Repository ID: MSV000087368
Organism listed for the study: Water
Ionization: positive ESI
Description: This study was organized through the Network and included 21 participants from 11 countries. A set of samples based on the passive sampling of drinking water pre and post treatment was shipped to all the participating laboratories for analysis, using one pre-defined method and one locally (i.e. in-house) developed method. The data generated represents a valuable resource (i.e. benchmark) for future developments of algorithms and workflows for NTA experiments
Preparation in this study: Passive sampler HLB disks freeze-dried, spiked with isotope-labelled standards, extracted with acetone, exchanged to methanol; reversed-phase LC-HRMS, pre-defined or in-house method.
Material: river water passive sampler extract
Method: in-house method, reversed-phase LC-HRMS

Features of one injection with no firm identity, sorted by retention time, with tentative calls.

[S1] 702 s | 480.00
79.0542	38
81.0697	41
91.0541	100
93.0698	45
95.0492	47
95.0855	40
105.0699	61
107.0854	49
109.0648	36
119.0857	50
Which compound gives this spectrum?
Likely inorganic or metal-containing ion. A better scan would help confirm this.

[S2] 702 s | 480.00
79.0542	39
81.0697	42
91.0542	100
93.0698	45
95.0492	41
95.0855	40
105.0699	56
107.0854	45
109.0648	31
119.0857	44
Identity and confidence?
Likely inorganic or metal-containing ion. A better scan would help confirm this.

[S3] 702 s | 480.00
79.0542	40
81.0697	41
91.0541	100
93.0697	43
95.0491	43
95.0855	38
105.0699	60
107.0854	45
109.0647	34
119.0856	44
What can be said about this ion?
Likely inorganic or metal-containing ion. A better scan would help confirm this.

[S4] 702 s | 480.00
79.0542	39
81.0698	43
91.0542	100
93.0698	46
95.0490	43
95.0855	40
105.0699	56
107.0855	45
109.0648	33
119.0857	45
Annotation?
Likely inorganic or metal-containing ion. A better scan would help confirm this.

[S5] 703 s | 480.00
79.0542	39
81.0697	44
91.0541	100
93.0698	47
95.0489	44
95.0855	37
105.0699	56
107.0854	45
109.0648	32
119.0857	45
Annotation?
Likely inorganic or metal-containing ion. A better scan would help confirm this.

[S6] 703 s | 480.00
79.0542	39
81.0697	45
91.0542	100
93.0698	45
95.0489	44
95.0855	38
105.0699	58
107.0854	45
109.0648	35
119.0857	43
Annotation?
Likely inorganic or metal-containing ion. A better scan would help confirm this.

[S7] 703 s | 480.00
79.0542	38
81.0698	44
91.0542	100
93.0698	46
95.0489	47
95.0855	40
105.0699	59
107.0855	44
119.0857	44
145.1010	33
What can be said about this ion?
Likely inorganic or metal-containing ion. A better scan would help confirm this.

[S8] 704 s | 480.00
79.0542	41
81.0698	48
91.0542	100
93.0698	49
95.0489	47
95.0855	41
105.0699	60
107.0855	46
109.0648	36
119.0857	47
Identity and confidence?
Likely inorganic or metal-containing ion. A better scan would help confirm this.
